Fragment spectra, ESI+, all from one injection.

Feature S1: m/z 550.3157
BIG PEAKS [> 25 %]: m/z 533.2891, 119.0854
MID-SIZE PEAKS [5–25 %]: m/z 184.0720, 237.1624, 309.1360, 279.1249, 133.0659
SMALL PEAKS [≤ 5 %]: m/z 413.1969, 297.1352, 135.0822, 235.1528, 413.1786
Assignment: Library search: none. Tentative formulas, best first: C25H48N3O8S+ 0.17. Losses from the precursor: NH3 to 533.2891. Low-mass fragments fit 119.0854 C9H11+. Eluted at 1.7 min.

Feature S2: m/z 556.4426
BIG PEAKS [> 25 %]: m/z 556.4426 [C28H62NO9+ precursor]
MID-SIZE PEAKS [5–25 %]: m/z 371.2269 [C16H35O9+ (C12H27N lost)], 539.4152 [C28H59O9+ (NH3 lost)], 133.0854 [C6H13O3+]
SMALL PEAKS [≤ 5 %]: m/z 177.1116 [C8H17O4+], 89.0596 [C4H9O2+], 283.1724, 257.2480, 221.1370, 301.2748, 265.1646, 327.1989, 554.6746, 261.2433
Assignment: Likely Octaethylene glycol monododecyl ether, CCCCCCCCCCCCOCCOCCOCCOCCOCCOCCOCCOCCO or a close isomer (C28H58O9, [M+NH4]+). Class: Organooxygen compounds. Eluted at 1.7 min.
Chance of each structure for C28H58O9 [M+NH4]+: Octaethylene glycol monododecyl ether, CCCCCCCCCCCCOCCOCCOCCOCCOCCOCCOCCOCCO 71%; other 29%

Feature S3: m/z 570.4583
BIG PEAKS [> 25 %]: m/z 570.4547 [C29H64NO9+ precursor]
MID-SIZE PEAKS [5–25 %]: m/z 553.4306 [C29H61O9+ (NH3 lost)], 371.2283 [C16H35O9+ (C13H29N lost)]
SMALL PEAKS [≤ 5 %]: m/z 177.1118 [C8H17O4+], 552.4648, 511.2652, 133.0862 [C6H13O3+], 551.6772, 327.2007 [C14H31O8+], 436.1819, 184.0725, 282.2787 [C18H36NO+], 511.2876, 509.4095, 223.1491, 89.0635
Assignment: Best ion formula, uncertain: C29H64NO9+. The call may need more than this one scan. Eluted at 1.7 min.

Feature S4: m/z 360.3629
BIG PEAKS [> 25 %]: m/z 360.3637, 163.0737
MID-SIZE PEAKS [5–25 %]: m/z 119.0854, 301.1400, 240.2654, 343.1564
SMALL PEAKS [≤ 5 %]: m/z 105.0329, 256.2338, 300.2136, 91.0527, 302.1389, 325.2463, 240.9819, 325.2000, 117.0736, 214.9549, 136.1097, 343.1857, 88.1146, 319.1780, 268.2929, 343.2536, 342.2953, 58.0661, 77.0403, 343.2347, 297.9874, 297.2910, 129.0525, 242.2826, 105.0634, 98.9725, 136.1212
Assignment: The ion is C25H46N+. This scan alone may not settle the call. Eluted at 1.7 min.

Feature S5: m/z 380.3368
BIG PEAKS [> 25 %]: m/z 195.1231 [C8H19O5+ (C12H27N lost)], 363.3099 [C20H43O5+ (NH3 lost)], 380.3380 [C20H46NO5+ precursor]
MID-SIZE PEAKS [5–25 %]: m/z 133.0855, 89.0606, 102.1281, 177.1139
SMALL PEAKS [≤ 5 %]: m/z 151.0975, 251.0444
Assignment: Likely 3,6,9,12-Tetraoxatetracosan-1-ol, CCCCCCCCCCCCOCCOCCOCCOCCO or a close isomer (C20H42O5, [M+NH4]+). Class: Organooxygen compounds. Eluted at 1.7 min.
Chance of each structure for C20H42O5 [M+NH4]+: 3,6,9,12-Tetraoxatetracosan-1-ol, CCCCCCCCCCCCOCCOCCOCCOCCO 79%; 2-[2-[2-[2-(3-methylundecoxy)ethoxy]ethoxy]ethoxy]ethanol, CCCCCCCCC(C)CCOCCOCCOCCOCCO 4%; other 17%

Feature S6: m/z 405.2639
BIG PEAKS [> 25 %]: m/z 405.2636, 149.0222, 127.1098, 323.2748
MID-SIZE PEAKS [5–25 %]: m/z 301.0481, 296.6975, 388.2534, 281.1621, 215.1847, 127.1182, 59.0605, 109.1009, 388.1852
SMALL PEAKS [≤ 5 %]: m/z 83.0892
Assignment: Best ion formula, uncertain: C24H37O5+. Eluted at 1.7 min.

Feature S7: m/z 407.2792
BIG PEAKS [> 25 %]: m/z 149.0231 [C8H5O3+], 407.2803 [C24H39O5+ precursor]
MID-SIZE PEAKS [5–25 %]: m/z 167.0328 [C8H7O4+], 279.1599 [C16H23O4+ (C8H16O lost)], 239.1471, 129.1268 [C8H17O+], 113.1316 [C8H17+]
SMALL PEAKS [≤ 5 %]: m/z 71.0905, 129.1033, 389.2926, 111.1124, 261.1515, 121.0290, 69.0727, 347.2073, 277.1379, 133.1051, 57.0752
Assignment: C24H39O5+; most likely C24H38O5 as [M+H]+. No structure assigned. Class: Benzene and substituted derivatives. This scan alone may not settle the call. Eluted at 1.7 min.

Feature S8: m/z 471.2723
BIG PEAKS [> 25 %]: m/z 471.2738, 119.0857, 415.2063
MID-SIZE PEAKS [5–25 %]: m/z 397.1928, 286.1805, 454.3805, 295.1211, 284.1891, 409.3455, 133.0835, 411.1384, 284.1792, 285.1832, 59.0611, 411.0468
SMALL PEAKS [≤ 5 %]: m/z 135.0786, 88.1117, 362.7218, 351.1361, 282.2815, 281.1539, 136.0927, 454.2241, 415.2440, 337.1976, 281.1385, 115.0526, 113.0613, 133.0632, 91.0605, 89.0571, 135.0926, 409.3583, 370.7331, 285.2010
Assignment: Best ion formula, uncertain: C26H40NaO6+. Eluted at 1.7 min.

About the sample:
Organism: Homo sapiens
Dose: 200 uM
Material: cells
Strain: HuH-7_Lok
Treatment: BSA-oleic acid
Method: positive mode QTOF
Genotype: empty vector
Medium: delipidated serum DMEM
Time: 24 hours
Title: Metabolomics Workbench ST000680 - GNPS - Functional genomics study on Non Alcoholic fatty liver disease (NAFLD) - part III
